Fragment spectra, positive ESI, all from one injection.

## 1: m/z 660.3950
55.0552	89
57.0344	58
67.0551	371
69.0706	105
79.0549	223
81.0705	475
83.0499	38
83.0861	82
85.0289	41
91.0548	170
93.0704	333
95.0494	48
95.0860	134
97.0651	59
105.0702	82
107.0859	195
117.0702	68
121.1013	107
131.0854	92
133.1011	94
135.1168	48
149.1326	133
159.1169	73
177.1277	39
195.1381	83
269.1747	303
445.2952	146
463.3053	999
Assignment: Ion C33H58NO12+, likely [M+NH4]+ of C33H54O12; structure open. (p = 0.81). Energy setting: 27.5.
Assigned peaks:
m/z 55.0552 C4H7+
m/z 57.0344 C3H5O+
m/z 67.0551 C5H7+
m/z 69.0706 C5H9+
m/z 79.0549 C6H7+
m/z 81.0705 C6H9+
m/z 83.0861 C6H11+
m/z 85.0289 C4H5O2+
m/z 91.0548 C7H7+
m/z 93.0704 C7H9+
m/z 95.0494 C6H7O+
m/z 95.0860 C7H11+
m/z 97.0651 C6H9O+
m/z 105.0702 C8H9+
m/z 107.0859 C8H11+
m/z 117.0702 C9H9+
m/z 121.1013 C9H13+
m/z 131.0854 C10H11+
m/z 133.1011 C10H13+
m/z 135.1168 C10H15+
m/z 149.1326 C11H17+
m/z 159.1169 C12H15+
m/z 195.1381 C12H19O2+
m/z 269.1747 C15H25O4+
m/z 463.3053 C27H43O6+

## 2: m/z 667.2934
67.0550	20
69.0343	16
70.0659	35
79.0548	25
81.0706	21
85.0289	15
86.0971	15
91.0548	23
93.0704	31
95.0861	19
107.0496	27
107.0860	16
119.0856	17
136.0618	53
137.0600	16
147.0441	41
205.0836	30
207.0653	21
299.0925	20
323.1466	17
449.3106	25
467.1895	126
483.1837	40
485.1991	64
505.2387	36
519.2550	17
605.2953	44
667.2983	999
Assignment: Low-mass fragments fit 137.0600 C8H9O2+, 136.0618 C5H6N5+, 119.0856 C9H11+, 107.0860 C8H11+, 107.0496 C7H7O+, 95.0861 C7H11+, 93.0704 C7H9+, 85.0289 C4H5O2+, 79.0548 C6H7+. Often a marker: 136.0618 (protonated adenine); isomers are possible. Energy setting: 27.5.

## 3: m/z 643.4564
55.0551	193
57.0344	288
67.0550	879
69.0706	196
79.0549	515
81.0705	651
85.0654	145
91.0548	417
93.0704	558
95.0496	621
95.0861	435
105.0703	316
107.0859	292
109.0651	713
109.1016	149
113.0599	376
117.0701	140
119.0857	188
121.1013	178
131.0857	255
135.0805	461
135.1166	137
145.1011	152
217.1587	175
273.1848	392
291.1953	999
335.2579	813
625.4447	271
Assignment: Best ion formula, uncertain: C39H63O7+. (p = 0.89). Energy setting: 27.5.
Assigned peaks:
m/z 55.0551 C4H7+
m/z 57.0344 C3H5O+
m/z 67.0550 C5H7+
m/z 69.0706 C5H9+
m/z 79.0549 C6H7+
m/z 81.0705 C6H9+
m/z 85.0654 C5H9O+
m/z 91.0548 C7H7+
m/z 93.0704 C7H9+
m/z 95.0496 C6H7O+
m/z 95.0861 C7H11+
m/z 105.0703 C8H9+
m/z 107.0859 C8H11+
m/z 109.0651 C7H9O+
m/z 109.1016 C8H13+
m/z 113.0599 C6H9O2+
m/z 117.0701 C9H9+
m/z 119.0857 C9H11+
m/z 121.1013 C9H13+
m/z 131.0857 C10H11+
m/z 135.0805 C9H11O+
m/z 135.1166 C10H15+
m/z 145.1011 C11H13+
m/z 217.1587 C15H21O+
m/z 273.1848 C18H25O2+
m/z 291.1953 C18H27O3+
m/z 335.2579 C21H35O3+
m/z 625.4447 C39H61O6+

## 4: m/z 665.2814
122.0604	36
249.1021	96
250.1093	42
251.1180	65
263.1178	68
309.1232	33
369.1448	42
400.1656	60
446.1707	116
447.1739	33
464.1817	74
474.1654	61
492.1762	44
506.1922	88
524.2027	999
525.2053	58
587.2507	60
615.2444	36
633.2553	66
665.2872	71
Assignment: Ion C34H41N4O10+, likely [M+H]+ of C34H40N4O10; structure open. (p = 0.74). Energy setting: 27.5.
Assigned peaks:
m/z 249.1021 C16H13N2O+
m/z 251.1180 C16H15N2O+
m/z 263.1178 C17H15N2O+
m/z 369.1448 C20H21N2O5+
m/z 400.1656 C24H22N3O3+
m/z 446.1707 C25H24N3O5+
m/z 464.1817 C25H26N3O6+
m/z 474.1654 C26H24N3O6+
m/z 492.1762 C26H26N3O7+
m/z 506.1922 C27H28N3O7+
m/z 524.2027 C27H30N3O8+
m/z 587.2507 C32H35N4O7+
m/z 633.2553 C33H37N4O9+
m/z 665.2872 C34H41N4O10+ (precursor)

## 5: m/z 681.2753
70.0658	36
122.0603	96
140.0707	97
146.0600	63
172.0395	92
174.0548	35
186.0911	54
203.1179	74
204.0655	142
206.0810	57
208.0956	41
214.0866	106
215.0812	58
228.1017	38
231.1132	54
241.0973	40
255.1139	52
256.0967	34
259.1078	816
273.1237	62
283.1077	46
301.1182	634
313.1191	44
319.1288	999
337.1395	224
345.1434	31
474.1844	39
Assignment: Low-mass fragments fit 140.0707 C7H10NO2+, 122.0603 C7H8NO+. Energy setting: 27.5.

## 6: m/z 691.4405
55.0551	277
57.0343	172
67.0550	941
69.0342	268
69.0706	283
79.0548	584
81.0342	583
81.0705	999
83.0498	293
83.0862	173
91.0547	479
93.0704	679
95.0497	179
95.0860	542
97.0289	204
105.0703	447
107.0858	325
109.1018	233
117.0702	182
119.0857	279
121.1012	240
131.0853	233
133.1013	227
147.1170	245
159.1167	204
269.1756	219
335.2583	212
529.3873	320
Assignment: Best ion formula, uncertain: C39H63O10+. (p = 0.56). Energy setting: 27.5.
Assigned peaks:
m/z 55.0551 C4H7+
m/z 57.0343 C3H5O+
m/z 67.0550 C5H7+
m/z 69.0342 C4H5O+
m/z 69.0706 C5H9+
m/z 79.0548 C6H7+
m/z 81.0342 C5H5O+
m/z 81.0705 C6H9+
m/z 83.0498 C5H7O+
m/z 83.0862 C6H11+
m/z 91.0547 C7H7+
m/z 93.0704 C7H9+
m/z 95.0497 C6H7O+
m/z 95.0860 C7H11+
m/z 97.0289 C5H5O2+
m/z 105.0703 C8H9+
m/z 107.0858 C8H11+
m/z 109.1018 C8H13+
m/z 117.0702 C9H9+
m/z 119.0857 C9H11+
m/z 121.1012 C9H13+
m/z 131.0853 C10H11+
m/z 133.1013 C10H13+
m/z 147.1170 C11H15+
m/z 159.1167 C12H15+
m/z 269.1756 C15H25O4+
m/z 335.2583 C21H35O3+

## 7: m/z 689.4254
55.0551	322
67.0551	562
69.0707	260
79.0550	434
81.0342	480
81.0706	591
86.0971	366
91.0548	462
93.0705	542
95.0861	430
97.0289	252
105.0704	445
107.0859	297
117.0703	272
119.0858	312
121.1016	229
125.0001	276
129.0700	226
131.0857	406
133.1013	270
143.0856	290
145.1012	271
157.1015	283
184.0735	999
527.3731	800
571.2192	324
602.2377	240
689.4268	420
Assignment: Losses from the precursor: C6H10O5 to 527.3731. Low-mass fragments fit 157.1015 C12H13+, 145.1012 C11H13+, 143.0856 C11H11+, 133.1013 C10H13+, 131.0857 C10H11+, 129.0700 C10H9+, 121.1016 C9H13+, 119.0858 C9H11+, 117.0703 C9H9+, 107.0859 C8H11+, 105.0704 C8H9+, 97.0289 C5H5O2+. Energy setting: 27.5.

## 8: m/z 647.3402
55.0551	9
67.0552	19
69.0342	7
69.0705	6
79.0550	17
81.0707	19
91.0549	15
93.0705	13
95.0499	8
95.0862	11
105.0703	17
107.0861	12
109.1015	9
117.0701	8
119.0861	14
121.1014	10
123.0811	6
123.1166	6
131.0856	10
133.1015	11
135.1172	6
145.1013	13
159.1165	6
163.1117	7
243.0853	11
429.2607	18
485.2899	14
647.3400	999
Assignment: Ion C33H52NaO11+, likely [M+Na]+ of C33H52O11; structure open. (p = 0.78). Energy setting: 27.5.
Assigned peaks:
m/z 55.0551 C4H7+
m/z 67.0552 C5H7+
m/z 69.0342 C4H5O+
m/z 69.0705 C5H9+
m/z 79.0550 C6H7+
m/z 81.0707 C6H9+
m/z 91.0549 C7H7+
m/z 93.0705 C7H9+
m/z 95.0499 C6H7O+
m/z 95.0862 C7H11+
m/z 105.0703 C8H9+
m/z 107.0861 C8H11+
m/z 109.1015 C8H13+
m/z 117.0701 C9H9+
m/z 119.0861 C9H11+
m/z 121.1014 C9H13+
m/z 123.0811 C8H11O+
m/z 123.1166 C9H15+
m/z 131.0856 C10H11+
m/z 133.1015 C10H13+
m/z 135.1172 C10H15+
m/z 145.1013 C11H13+
m/z 159.1165 C12H15+
m/z 163.1117 C11H15O+
m/z 429.2607 C24H38NaO5+
m/z 485.2899 C29H41O6+
m/z 647.3400 C33H52NaO11+ (precursor)

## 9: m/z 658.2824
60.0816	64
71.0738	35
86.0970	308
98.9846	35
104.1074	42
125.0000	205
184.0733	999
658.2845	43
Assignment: Tentative formulas, best first: C27H49NO15P+, score 0.65; C32H45NNaO12+, score 0.26. Top candidate: [M+H]+ of C27H48NO15P. Under C27H49NO15P+: main product ions: 184.0733 C5H15NO4P+, 125.0000 C2H6O4P+, 104.1074 C5H14NO+, 86.0970 C5H12N+, 60.0816 C3H10N+. Energy setting: 27.5.

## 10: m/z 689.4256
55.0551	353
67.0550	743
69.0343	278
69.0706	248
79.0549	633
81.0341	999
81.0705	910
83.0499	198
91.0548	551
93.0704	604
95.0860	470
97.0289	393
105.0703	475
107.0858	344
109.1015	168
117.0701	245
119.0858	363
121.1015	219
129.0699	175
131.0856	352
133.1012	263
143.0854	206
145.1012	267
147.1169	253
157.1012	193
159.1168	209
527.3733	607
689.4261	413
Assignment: Losses from the precursor: C6H10O5 to 527.3733. Low-mass fragments fit 159.1168 C12H15+, 157.1012 C12H13+, 147.1169 C11H15+, 145.1012 C11H13+, 143.0854 C11H11+, 133.1012 C10H13+, 131.0856 C10H11+, 129.0699 C10H9+, 121.1015 C9H13+, 119.0858 C9H11+, 117.0701 C9H9+, 109.1015 C8H13+, 107.0858 C8H11+, 105.0703 C8H9+, 97.0289 C5H5O2+, 95.0860 C7H11+, 93.0704 C7H9+, 91.0548 C7H7+. Often a marker: 91.0548 (benzyl or tropylium); isomers are possible. Energy setting: 27.5.

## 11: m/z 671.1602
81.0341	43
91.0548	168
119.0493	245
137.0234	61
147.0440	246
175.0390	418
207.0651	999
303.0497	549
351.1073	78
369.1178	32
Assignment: [M+H]+ of C32H30O16; a weak lead is COc1cc(C=CC(=O)OCC2OC(Oc3c(-c4ccc(O)c(O)c4)oc4cc(O)cc(O)c4c3=O)C(O)C(O)C2O)cc(OC)c1O or something close to it. (p = 0.52). Energy setting: 27.5.
Structure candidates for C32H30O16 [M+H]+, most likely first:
COc1cc(C=CC(=O)OCC2OC(Oc3c(-c4ccc(O)c(O)c4)oc4cc(O)cc(O)c4c3=O)C(O)C(O)C2O)cc(OC)c1O 0.34
COc1cc(C=CC(=O)OCC2OC(Oc3cc(O)c4c(=O)c(O)c(-c5ccc(O)c(O)c5)oc4c3)C(O)C(O)C2O)cc(OC)c1O (in silico) 0.08
other 0.58
Assigned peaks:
m/z 81.0341 C5H5O+
m/z 91.0548 C7H7+
m/z 119.0493 C8H7O+
m/z 137.0234 C7H5O3+
m/z 147.0440 C9H7O2+
m/z 175.0390 C10H7O3+
m/z 207.0651 C11H11O4+
m/z 303.0497 C15H11O7+
m/z 351.1073 C17H19O8+

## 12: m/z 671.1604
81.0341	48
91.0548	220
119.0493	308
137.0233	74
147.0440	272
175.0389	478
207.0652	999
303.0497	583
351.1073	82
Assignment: [M+H]+ of C32H30O16; a weak lead is COc1cc(C=CC(=O)OCC2OC(Oc3c(-c4ccc(O)c(O)c4)oc4cc(O)cc(O)c4c3=O)C(O)C(O)C2O)cc(OC)c1O or something close to it. (p = 0.52). Energy setting: 27.5.
Structure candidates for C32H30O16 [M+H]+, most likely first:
COc1cc(C=CC(=O)OCC2OC(Oc3c(-c4ccc(O)c(O)c4)oc4cc(O)cc(O)c4c3=O)C(O)C(O)C2O)cc(OC)c1O 0.34
COc1cc(C=CC(=O)OCC2OC(Oc3cc(O)c4c(=O)c(O)c(-c5ccc(O)c(O)c5)oc4c3)C(O)C(O)C2O)cc(OC)c1O (in silico) 0.08
other 0.58
Assigned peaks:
m/z 81.0341 C5H5O+
m/z 91.0548 C7H7+
m/z 119.0493 C8H7O+
m/z 137.0233 C7H5O3+
m/z 147.0440 C9H7O2+
m/z 175.0389 C10H7O3+
m/z 207.0652 C11H11O4+
m/z 303.0497 C15H11O7+
m/z 351.1073 C17H19O8+

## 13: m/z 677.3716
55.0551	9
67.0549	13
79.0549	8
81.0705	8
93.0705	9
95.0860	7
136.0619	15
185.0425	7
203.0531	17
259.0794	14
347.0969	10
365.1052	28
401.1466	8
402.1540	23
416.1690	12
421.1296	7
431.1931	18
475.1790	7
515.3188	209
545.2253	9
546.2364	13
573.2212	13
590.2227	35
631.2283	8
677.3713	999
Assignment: Best ion formula, uncertain: C31H58NaO14+. Energy setting: 27.5.
Assigned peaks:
m/z 55.0551 C4H7+
m/z 67.0549 C5H7+
m/z 93.0705 C7H9+
m/z 203.0531 C6H12NaO6+
m/z 259.0794 C9H16NaO7+
m/z 347.0969 C14H19O10+
m/z 365.1052 C12H22NaO11+
m/z 515.3188 C25H48NaO9+
m/z 677.3713 C31H58NaO14+ (precursor)

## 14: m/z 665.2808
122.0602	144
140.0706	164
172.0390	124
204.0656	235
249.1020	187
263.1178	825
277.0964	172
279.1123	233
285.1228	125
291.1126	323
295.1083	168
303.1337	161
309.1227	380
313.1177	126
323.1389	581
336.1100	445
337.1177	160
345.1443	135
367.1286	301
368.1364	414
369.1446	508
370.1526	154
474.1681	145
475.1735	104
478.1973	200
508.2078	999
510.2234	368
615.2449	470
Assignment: Ion C34H41N4O10+, likely [M+H]+ of C34H40N4O10; structure open. (p = 0.78). Energy setting: 27.5.
Assigned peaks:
m/z 122.0602 C7H8NO+
m/z 140.0706 C7H10NO2+
m/z 172.0390 C10H6NO2+
m/z 204.0656 C11H10NO3+
m/z 249.1020 C16H13N2O+
m/z 263.1178 C17H15N2O+
m/z 277.0964 C17H13N2O2+
m/z 279.1123 C17H15N2O2+
m/z 285.1228 C16H17N2O3+
m/z 291.1126 C18H15N2O2+
m/z 295.1083 C17H15N2O3+
m/z 303.1337 C16H19N2O4+
m/z 309.1227 C18H17N2O3+
m/z 313.1177 C17H17N2O4+
m/z 323.1389 C19H19N2O3+
m/z 336.1100 C19H16N2O4+•
m/z 337.1177 C19H17N2O4+
m/z 345.1443 C18H21N2O5+
m/z 367.1286 C20H19N2O5+
m/z 368.1364 C20H20N2O5+•
m/z 369.1446 C20H21N2O5+
m/z 370.1526 C20H22N2O5+•
m/z 474.1681 C28H26O7+•
m/z 475.1735 C26H25N3O6+•
m/z 478.1973 C26H28N3O6+
m/z 508.2078 C27H30N3O7+
m/z 510.2234 C27H32N3O7+
m/z 615.2449 C33H35N4O8+

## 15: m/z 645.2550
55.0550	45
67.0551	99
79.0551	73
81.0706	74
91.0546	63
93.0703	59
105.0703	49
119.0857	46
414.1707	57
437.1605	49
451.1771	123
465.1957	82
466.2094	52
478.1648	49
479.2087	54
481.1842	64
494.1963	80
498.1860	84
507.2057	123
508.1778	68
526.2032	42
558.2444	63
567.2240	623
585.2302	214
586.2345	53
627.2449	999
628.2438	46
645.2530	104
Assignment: Losses from the precursor: H2O to 627.2449. Low-mass fragments fit 93.0703 C7H9+, 91.0546 C7H7+. Tentative formulas, best first: C32H39F2N4O6S+, score 0.50; C31H38FN4O10+, score 0.50. Energy setting: 27.5.

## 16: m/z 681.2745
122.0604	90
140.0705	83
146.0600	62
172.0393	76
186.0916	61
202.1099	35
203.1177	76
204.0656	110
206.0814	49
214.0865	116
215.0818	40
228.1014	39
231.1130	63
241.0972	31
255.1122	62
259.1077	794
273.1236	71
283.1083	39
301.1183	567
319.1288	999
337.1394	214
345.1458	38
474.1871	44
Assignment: Low-mass fragments fit 140.0705 C7H10NO2+, 122.0604 C7H8NO+. Energy setting: 27.5.

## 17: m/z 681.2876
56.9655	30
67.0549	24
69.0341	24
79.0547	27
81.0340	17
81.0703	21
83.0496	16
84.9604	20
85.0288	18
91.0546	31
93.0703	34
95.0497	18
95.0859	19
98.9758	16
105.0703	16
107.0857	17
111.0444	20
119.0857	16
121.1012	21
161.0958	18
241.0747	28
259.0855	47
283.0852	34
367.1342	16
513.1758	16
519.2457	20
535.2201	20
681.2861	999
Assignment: Low-mass fragments fit 161.0958 C11H13O+, 121.1012 C9H13+, 119.0857 C9H11+, 111.0444 C6H7O2+, 107.0857 C8H11+, 105.0703 C8H9+, 95.0859 C7H11+, 95.0497 C6H7O+, 93.0703 C7H9+, 91.0546 C7H7+, 85.0288 C4H5O2+, 83.0496 C5H7O+, 81.0703 C6H9+, 81.0340 C5H5O+, 79.0547 C6H7+. Often a marker: 91.0546 (benzyl or tropylium); isomers are possible. Energy setting: 27.5.

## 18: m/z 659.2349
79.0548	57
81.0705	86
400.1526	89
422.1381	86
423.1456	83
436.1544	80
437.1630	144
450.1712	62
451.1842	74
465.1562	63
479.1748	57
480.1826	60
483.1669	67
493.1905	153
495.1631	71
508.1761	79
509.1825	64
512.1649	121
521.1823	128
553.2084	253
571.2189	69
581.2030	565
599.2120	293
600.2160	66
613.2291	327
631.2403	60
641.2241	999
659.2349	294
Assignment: [M+H]+ of C34H34N4O10, probably Cc1c(CCC(=O)O)c2cc3[nH]c(cc4nc(cc5nc(cc1[nH]2)C(=O)C5(C)CC(=O)O)C(=O)C4(C)CC(=O)O)c(C)c3CCC(=O)O. (p = 0.73). Energy setting: 27.5.
Structure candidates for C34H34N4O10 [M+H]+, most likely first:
Cc1c(CCC(=O)O)c2cc3[nH]c(cc4nc(cc5nc(cc1[nH]2)C(=O)C5(C)CC(=O)O)C(=O)C4(C)CC(=O)O)c(C)c3CCC(=O)O 0.73
other 0.27
Assigned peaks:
m/z 79.0548 C6H7+
m/z 81.0705 C6H9+
m/z 422.1381 C27H20NO4+
m/z 423.1456 C25H19N4O3+
m/z 436.1544 C28H22NO4+
m/z 437.1630 C28H23NO4+•
m/z 450.1712 C29H24NO4+
m/z 465.1562 C27H21N4O4+
m/z 479.1748 C33H23N2O2+
m/z 508.1761 C31H26NO6+
m/z 571.2189 C31H31N4O7+
m/z 581.2030 C32H29N4O7+
m/z 613.2291 C33H33N4O8+
m/z 631.2403 C33H35N4O9+
m/z 641.2241 C34H33N4O9+
m/z 659.2349 C34H35N4O10+ (precursor)

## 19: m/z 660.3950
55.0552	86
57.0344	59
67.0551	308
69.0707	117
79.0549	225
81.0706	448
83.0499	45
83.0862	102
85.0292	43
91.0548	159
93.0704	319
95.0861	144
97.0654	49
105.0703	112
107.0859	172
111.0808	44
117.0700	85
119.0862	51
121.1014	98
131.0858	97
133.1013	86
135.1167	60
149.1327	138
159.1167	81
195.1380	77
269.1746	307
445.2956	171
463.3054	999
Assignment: Ion C33H58NO12+, likely [M+NH4]+ of C33H54O12; structure open. (p = 0.81). Energy setting: 27.5.
Assigned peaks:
m/z 55.0552 C4H7+
m/z 57.0344 C3H5O+
m/z 67.0551 C5H7+
m/z 69.0707 C5H9+
m/z 79.0549 C6H7+
m/z 81.0706 C6H9+
m/z 83.0499 C5H7O+
m/z 83.0862 C6H11+
m/z 85.0292 C4H5O2+
m/z 91.0548 C7H7+
m/z 93.0704 C7H9+
m/z 95.0861 C7H11+
m/z 97.0654 C6H9O+
m/z 105.0703 C8H9+
m/z 107.0859 C8H11+
m/z 111.0808 C7H11O+
m/z 117.0700 C9H9+
m/z 119.0862 C9H11+
m/z 121.1014 C9H13+
m/z 131.0858 C10H11+
m/z 133.1013 C10H13+
m/z 135.1167 C10H15+
m/z 149.1327 C11H17+
m/z 159.1167 C12H15+
m/z 195.1380 C12H19O2+
m/z 269.1746 C15H25O4+
m/z 463.3054 C27H43O6+

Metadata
Organism listed for the study: Albizia julibrissin
Acquired on: Q Exactive
Study: Reference metabolome of Albizia julibrissin, several tissues, redundant spectra removed
